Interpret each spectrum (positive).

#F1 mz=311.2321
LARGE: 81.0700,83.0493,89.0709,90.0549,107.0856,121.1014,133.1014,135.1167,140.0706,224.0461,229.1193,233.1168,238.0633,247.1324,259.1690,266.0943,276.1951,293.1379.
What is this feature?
Low-mass fragments fit 140.0706 C7H10NO2+, 135.1167 C10H15+, 133.1014 C10H13+, 121.1014 C9H13+, 107.0856 C8H11+, 90.0549 C3H8NO2+, 89.0709 C3H9N2O+, 83.0493 C5H7O+, 81.0700 C6H9+. tR 387 s.

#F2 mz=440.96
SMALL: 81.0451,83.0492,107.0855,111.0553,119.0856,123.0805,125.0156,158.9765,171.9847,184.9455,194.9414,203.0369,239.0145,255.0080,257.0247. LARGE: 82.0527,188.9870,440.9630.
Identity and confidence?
Low-mass fragments fit 123.0805 C8H11O+, 119.0856 C9H11+, 111.0553 C5H7N2O+, 107.0855 C8H11+, 83.0492 C5H7O+, 81.0451 C4H5N2+. tR 389 s.

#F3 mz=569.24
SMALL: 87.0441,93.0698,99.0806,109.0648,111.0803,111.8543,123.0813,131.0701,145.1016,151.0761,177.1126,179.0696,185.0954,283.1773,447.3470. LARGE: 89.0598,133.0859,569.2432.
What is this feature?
Low-mass fragments fit 133.0859 C6H13O3+, 89.0598 C4H9O2+, 87.0441 C4H7O2+. Often a marker: 133.0859 (polyethylene glycol unit), 89.0598 (polyethylene glycol unit); isomers are possible. tR 390 s.

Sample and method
Source given for the study: environmental samples
MS platform: Q Exactive
Preparation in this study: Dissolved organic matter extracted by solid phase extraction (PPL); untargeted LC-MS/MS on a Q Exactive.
Sample metadata: material: coral reef dissolved organic matter (PPL extract); setting: coral reef incubation experiment; extract: solid phase extraction PPL
Project: Coral reef DOM - REACTOME Hawaii 2017
MassIVE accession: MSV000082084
